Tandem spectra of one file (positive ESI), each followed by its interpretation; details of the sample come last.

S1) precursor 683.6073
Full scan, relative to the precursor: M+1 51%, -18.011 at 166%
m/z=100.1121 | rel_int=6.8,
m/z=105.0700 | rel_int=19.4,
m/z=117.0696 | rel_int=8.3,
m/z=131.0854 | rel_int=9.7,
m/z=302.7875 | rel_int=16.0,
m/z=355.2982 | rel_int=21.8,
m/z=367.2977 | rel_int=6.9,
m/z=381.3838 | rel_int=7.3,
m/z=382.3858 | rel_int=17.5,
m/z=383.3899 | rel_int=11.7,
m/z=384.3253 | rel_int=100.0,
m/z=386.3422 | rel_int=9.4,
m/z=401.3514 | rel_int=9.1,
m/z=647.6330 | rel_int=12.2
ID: Precursor loses HCl to 647.6330. No confident formula. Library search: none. Retention time: 19.0 min. CE 30.

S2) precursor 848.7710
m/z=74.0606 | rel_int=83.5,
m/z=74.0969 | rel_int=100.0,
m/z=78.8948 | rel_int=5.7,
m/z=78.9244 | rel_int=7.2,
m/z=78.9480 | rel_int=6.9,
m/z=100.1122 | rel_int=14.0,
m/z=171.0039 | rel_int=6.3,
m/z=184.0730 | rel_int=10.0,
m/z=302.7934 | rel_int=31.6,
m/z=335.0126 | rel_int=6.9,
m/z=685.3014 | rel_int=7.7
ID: No confident formula. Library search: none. The spectrum may be mixed. Retention time: 19.0 min. CE 30.

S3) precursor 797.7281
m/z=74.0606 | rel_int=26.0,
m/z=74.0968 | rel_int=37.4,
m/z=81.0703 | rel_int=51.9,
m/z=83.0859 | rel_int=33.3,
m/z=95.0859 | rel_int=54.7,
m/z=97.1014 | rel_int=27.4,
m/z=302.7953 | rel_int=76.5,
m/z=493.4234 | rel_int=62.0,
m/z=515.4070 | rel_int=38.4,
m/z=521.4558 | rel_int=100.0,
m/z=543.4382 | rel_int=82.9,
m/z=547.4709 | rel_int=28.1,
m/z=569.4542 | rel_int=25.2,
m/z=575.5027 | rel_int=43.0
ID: No confident formula. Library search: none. The spectrum may be mixed. Retention time: 19.1 min. CE 30.

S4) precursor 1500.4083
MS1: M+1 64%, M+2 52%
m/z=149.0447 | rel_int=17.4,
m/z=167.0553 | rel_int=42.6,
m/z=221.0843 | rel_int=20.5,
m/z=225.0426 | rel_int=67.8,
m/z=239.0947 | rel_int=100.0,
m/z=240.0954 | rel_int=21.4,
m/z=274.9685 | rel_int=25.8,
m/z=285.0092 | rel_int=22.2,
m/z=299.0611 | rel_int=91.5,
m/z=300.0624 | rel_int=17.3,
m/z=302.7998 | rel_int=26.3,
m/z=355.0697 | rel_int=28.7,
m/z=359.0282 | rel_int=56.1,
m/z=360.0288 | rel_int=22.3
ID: Reads as siloxane background ion. Retention time: 19.1 min. CE 30.

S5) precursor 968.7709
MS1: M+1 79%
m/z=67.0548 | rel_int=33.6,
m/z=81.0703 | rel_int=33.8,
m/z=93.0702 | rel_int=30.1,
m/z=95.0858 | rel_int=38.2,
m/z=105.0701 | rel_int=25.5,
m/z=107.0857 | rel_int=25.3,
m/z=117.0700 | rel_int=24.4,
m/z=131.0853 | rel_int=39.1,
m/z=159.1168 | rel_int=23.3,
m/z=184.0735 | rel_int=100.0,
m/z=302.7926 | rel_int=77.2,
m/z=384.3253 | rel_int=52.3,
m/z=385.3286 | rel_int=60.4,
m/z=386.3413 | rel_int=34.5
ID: No confident formula. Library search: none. Retention time: 19.1 min. CE 30.

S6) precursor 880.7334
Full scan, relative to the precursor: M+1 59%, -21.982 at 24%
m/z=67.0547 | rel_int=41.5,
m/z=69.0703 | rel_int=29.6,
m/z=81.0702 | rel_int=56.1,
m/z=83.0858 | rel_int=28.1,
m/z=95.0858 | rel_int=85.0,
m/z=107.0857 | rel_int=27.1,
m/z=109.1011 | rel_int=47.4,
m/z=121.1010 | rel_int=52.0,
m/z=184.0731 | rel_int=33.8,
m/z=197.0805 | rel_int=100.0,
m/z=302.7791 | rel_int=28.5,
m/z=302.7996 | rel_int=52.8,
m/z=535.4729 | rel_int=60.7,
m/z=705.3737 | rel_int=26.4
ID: No confident formula. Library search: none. Retention time: 19.1 min. CE 30.

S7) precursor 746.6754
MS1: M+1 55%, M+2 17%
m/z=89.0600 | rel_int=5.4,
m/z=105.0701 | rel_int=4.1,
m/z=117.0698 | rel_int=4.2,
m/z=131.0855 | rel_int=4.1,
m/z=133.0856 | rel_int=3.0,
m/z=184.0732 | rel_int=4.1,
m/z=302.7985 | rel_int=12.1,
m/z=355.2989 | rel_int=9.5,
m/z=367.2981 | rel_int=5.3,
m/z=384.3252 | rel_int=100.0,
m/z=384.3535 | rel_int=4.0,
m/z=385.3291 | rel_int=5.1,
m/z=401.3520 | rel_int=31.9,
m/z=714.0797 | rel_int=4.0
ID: Formula candidates: C46H88N3O4+ (score 0.45, explains 63%). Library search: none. Retention time: 19.1 min. CE 30.

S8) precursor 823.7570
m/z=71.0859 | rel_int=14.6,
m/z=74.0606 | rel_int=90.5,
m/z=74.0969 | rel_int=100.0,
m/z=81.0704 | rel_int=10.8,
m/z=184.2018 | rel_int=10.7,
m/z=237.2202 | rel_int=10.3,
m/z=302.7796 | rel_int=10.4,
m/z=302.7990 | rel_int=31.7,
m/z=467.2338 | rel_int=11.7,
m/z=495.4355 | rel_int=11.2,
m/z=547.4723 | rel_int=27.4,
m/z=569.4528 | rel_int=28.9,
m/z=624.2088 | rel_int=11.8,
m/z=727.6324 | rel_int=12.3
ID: No confident formula. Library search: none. The spectrum may be mixed. Retention time: 19.1 min. CE 30.

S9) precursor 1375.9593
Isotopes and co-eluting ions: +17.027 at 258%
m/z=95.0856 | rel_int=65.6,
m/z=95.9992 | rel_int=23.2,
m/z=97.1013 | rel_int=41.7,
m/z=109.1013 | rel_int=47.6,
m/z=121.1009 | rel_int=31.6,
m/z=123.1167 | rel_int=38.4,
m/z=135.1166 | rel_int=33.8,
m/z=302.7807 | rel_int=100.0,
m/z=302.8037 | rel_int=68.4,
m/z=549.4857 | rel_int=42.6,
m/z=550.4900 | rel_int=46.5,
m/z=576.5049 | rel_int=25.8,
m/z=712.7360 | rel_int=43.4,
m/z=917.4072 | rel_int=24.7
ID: No confident formula. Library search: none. Retention time: 19.1 min. CE 30.

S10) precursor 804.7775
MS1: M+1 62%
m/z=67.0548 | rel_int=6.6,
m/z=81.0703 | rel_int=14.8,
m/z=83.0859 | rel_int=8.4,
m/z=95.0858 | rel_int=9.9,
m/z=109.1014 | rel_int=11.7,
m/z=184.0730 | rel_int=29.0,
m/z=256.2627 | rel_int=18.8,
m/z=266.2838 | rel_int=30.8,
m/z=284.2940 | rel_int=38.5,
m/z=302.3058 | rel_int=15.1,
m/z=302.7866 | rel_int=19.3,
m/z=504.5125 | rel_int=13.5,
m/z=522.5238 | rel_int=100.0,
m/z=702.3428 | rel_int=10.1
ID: No confident formula. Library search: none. Retention time: 19.1 min. CE 30.

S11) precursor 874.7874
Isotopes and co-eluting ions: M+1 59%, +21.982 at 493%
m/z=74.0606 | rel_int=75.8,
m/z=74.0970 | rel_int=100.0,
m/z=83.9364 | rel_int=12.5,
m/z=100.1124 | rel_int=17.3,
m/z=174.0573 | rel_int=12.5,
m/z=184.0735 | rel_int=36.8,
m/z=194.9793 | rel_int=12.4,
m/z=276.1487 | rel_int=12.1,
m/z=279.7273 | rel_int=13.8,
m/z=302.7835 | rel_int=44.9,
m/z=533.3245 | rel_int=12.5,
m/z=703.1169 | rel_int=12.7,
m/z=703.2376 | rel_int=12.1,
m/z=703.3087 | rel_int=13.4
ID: No confident formula. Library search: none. Retention time: 19.1 min. CE 30.

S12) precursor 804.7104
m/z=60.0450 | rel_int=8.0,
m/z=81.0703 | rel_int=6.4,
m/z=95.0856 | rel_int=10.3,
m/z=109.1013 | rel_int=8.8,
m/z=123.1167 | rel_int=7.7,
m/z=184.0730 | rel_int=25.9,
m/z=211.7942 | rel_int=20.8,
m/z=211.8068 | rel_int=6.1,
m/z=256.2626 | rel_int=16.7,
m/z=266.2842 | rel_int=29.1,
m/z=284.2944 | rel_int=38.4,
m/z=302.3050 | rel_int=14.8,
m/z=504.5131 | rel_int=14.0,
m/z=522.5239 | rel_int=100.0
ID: No confident formula. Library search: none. The spectrum may be mixed. Retention time: 19.1 min. CE 30.

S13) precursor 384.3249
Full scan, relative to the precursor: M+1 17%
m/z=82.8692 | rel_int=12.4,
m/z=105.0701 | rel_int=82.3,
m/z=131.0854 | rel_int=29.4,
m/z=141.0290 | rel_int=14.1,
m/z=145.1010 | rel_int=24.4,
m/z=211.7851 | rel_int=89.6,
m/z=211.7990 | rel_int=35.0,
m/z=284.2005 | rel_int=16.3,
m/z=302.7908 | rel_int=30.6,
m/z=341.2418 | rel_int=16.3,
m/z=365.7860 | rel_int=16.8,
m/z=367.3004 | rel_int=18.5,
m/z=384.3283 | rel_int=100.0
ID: Precursor loses NH3 to 367.3004. No confident formula. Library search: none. Retention time: 19.1 min. CE 30.

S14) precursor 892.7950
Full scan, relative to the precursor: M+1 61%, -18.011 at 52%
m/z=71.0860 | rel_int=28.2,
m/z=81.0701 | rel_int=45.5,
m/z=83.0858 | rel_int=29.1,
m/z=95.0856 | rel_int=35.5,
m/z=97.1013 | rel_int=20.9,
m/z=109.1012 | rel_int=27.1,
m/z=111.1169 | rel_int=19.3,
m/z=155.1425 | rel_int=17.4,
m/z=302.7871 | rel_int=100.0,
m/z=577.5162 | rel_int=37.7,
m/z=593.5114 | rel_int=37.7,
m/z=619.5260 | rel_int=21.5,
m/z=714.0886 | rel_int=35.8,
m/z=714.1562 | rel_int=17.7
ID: Best ion formula, uncertain: C55H106NO7+. The call may need more than this one scan. Retention time: 19.1 min. CE 30.

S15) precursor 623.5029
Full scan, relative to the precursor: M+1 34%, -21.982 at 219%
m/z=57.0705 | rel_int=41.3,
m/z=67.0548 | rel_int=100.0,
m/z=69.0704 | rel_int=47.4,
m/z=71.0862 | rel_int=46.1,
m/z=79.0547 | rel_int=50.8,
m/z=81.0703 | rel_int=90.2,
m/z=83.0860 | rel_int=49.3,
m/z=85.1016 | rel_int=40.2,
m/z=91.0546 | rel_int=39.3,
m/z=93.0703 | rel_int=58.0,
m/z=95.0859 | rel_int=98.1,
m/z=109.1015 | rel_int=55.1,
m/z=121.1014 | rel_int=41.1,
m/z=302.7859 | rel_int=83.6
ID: No confident formula. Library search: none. Retention time: 19.1 min. CE 30.

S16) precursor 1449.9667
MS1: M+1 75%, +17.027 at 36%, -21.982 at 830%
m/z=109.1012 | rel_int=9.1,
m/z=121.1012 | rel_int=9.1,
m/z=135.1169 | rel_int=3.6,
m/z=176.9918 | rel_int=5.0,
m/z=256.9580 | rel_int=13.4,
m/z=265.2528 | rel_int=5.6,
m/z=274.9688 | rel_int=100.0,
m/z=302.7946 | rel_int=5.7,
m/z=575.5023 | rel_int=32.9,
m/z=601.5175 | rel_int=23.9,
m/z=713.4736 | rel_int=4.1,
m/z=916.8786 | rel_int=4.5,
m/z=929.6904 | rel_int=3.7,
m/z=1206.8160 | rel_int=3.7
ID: No confident formula. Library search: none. Retention time: 19.1 min. CE 30.

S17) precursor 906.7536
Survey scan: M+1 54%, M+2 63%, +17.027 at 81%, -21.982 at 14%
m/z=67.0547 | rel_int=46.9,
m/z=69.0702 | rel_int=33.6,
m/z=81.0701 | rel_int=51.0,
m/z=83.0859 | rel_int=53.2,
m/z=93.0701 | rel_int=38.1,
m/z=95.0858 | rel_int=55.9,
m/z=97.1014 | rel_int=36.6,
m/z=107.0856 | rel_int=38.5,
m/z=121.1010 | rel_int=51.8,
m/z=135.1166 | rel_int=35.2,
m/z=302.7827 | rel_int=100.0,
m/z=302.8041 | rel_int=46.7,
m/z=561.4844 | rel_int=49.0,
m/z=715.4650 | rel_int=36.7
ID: Best ion formula, uncertain: C58H100NO6+. Likely class: Glycerolipids. Retention time: 19.2 min. CE 30.
Assigned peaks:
  67.0547 C5H7+
  69.0702 C5H9+
  81.0701 C6H9+
  83.0859 C6H11+
  93.0701 C7H9+
  95.0858 C7H11+
  97.1014 C7H13+
  107.0856 C8H11+
  121.1010 C9H13+
  135.1166 C10H15+

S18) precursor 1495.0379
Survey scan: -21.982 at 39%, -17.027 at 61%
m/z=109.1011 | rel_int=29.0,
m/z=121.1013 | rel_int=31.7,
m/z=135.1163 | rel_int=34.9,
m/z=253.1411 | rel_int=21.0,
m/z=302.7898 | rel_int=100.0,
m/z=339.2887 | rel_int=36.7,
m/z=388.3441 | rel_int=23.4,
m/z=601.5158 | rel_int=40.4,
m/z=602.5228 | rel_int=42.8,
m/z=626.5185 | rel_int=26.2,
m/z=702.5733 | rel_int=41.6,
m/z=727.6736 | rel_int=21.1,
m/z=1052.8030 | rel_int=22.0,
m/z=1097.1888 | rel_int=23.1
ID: Best ion formula, uncertain: C83H150NO17P2+. Another ion of the same compound would help confirm this. Some main peaks are unassigned, so the spectrum may be mixed. Retention time: 19.2 min. CE 30.

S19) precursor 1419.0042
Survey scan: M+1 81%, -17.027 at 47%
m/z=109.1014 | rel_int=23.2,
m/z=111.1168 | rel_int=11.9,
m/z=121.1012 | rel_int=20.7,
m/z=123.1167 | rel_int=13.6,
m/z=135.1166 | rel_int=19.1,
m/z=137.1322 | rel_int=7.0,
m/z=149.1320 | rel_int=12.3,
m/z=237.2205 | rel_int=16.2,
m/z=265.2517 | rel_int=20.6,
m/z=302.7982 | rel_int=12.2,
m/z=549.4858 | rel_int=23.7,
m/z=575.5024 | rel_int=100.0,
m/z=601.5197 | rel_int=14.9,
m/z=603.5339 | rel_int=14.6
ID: Composition C77H146NO17P2+; not identified further. Some main peaks are unassigned, so the spectrum may be mixed. Retention time: 19.2 min. CE 30.

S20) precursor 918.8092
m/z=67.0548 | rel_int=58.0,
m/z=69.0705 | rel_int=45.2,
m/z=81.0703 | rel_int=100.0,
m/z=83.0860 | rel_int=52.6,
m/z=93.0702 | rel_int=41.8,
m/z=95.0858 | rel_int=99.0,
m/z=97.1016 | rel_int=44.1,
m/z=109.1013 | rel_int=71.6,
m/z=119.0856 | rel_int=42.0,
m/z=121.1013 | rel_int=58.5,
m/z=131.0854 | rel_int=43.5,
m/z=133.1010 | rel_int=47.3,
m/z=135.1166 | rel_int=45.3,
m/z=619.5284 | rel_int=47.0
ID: Ion C57H108NO7+, likely [M+NH4]+ of C57H104O7; structure open. The spectrum may be mixed. Retention time: 19.2 min. CE 30.
Assigned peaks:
  67.0548 C5H7+
  69.0705 C5H9+
  81.0703 C6H9+
  83.0860 C6H11+
  93.0702 C7H9+
  95.0858 C7H11+
  97.1016 C7H13+
  109.1013 C8H13+
  119.0856 C9H11+
  121.1013 C9H13+
  131.0854 C10H11+
  133.1010 C10H13+
  135.1166 C10H15+

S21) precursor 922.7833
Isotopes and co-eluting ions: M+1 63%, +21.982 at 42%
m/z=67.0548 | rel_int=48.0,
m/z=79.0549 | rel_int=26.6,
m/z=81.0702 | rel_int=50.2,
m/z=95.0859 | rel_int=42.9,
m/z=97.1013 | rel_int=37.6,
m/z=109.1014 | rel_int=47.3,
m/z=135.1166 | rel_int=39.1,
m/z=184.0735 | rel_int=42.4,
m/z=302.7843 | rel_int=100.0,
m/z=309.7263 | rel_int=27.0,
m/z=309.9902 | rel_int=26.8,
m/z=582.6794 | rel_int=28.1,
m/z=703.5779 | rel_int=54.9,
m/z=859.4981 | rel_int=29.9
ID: No confident formula. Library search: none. Retention time: 19.2 min. CE 30.

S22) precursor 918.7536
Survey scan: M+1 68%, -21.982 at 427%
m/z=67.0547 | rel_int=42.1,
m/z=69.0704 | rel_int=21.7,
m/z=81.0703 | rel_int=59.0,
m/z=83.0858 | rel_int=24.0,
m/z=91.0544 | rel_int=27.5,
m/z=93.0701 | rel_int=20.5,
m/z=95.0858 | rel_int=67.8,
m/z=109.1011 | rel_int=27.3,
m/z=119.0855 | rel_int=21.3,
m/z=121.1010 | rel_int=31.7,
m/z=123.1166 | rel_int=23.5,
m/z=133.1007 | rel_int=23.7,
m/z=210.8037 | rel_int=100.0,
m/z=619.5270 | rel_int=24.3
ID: Best ion formula, uncertain: C59H100NO6+. Likely class: Glycerolipids. Retention time: 19.2 min. CE 30.
Assigned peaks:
  67.0547 C5H7+
  69.0704 C5H9+
  81.0703 C6H9+
  83.0858 C6H11+
  91.0544 C7H7+
  93.0701 C7H9+
  95.0858 C7H11+
  109.1011 C8H13+
  119.0855 C9H11+
  121.1010 C9H13+
  123.1166 C9H15+
  133.1007 C10H13+

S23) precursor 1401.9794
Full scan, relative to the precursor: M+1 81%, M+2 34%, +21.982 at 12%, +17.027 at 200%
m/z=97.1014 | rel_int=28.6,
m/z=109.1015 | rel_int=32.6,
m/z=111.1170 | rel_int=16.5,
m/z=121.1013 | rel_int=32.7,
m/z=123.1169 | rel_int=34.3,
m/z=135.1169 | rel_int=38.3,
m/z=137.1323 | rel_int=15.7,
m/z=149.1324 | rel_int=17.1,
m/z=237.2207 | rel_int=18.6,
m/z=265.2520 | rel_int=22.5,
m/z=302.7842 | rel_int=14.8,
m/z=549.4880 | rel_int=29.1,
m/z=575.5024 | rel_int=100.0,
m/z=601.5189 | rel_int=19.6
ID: Best ion formula, uncertain: C77H143O17P2+. Retention time: 19.2 min. CE 30.
Assigned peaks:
  97.1014 C7H13+
  109.1015 C8H13+
  111.1170 C8H15+
  121.1013 C9H13+
  123.1169 C9H15+
  135.1169 C10H15+
  137.1323 C10H17+
  149.1324 C11H17+

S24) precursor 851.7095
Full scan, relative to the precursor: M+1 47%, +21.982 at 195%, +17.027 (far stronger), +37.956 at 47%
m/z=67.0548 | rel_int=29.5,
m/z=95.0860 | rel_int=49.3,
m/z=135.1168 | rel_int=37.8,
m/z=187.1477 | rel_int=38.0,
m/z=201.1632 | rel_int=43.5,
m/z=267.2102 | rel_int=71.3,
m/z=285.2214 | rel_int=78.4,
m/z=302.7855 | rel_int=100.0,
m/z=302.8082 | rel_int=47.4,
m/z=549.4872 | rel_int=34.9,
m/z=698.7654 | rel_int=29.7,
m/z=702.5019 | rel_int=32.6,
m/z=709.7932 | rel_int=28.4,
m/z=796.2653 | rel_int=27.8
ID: No confident formula. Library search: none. Retention time: 19.2 min. CE 30.

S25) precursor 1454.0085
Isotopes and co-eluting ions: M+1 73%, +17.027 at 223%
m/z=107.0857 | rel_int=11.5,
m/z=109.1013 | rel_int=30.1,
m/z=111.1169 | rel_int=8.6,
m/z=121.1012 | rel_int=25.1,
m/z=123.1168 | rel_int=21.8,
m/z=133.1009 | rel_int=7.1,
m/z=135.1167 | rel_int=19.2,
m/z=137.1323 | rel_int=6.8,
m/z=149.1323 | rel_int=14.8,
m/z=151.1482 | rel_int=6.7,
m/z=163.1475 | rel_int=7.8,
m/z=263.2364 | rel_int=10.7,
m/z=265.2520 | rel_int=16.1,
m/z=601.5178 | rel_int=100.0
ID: Composition C81H147O17P2+; not identified further. Retention time: 19.2 min. CE 30.

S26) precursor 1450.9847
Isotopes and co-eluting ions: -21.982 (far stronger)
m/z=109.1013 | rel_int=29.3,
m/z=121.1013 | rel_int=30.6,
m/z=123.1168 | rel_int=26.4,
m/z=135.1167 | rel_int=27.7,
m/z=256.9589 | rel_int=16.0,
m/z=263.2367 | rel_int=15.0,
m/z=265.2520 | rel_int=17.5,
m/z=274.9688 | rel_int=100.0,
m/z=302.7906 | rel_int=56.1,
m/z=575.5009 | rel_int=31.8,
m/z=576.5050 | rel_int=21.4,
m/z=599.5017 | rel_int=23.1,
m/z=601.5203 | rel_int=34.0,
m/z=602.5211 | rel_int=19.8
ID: No confident formula. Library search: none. Retention time: 19.2 min. CE 30.

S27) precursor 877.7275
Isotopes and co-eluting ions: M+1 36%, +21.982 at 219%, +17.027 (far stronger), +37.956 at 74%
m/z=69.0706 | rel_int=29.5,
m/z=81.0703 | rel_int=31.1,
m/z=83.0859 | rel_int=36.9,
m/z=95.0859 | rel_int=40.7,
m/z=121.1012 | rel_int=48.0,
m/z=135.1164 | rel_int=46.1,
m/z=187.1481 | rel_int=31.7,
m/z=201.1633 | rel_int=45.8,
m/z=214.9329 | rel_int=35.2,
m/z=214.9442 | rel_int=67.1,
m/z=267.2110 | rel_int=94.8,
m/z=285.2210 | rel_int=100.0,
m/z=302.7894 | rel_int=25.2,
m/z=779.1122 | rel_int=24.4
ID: Best ion formula, uncertain: C57H97O6+. Retention time: 19.2 min. CE 30.
Assigned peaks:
  69.0706 C5H9+
  81.0703 C6H9+
  83.0859 C6H11+
  95.0859 C7H11+
  121.1012 C9H13+
  135.1164 C10H15+
  187.1481 C14H19+
  201.1633 C15H21+
  267.2110 C20H27+
  285.2210 C20H29O+

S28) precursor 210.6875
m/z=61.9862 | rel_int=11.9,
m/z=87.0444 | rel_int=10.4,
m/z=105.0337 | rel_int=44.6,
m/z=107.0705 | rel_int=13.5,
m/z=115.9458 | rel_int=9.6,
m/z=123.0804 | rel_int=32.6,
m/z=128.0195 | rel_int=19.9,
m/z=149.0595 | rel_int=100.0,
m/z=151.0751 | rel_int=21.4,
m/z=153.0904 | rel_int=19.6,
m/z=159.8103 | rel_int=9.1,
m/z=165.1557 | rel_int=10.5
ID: No confident formula. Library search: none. The spectrum may be mixed. Retention time: 19.2 min. CE 30.

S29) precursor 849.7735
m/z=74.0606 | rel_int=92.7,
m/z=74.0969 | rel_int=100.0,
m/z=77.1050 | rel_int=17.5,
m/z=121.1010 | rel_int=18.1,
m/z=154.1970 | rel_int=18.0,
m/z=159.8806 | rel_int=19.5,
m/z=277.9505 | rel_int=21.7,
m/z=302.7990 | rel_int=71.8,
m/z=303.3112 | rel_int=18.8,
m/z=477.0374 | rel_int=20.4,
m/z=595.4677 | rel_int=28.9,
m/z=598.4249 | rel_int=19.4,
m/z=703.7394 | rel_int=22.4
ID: No confident formula. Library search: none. The spectrum may be mixed. Retention time: 19.2 min. CE 30.

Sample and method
Acquired on: Thermo Q Exactive HF-X Orbitrap
This injection: method: data-dependent MS2, positive mode; run type: pooled QC; material: Hep3B Cells; chromatography: Reversed phase; Thermo Accucore C30 (150 x 2.1mm,2.6um)
Study: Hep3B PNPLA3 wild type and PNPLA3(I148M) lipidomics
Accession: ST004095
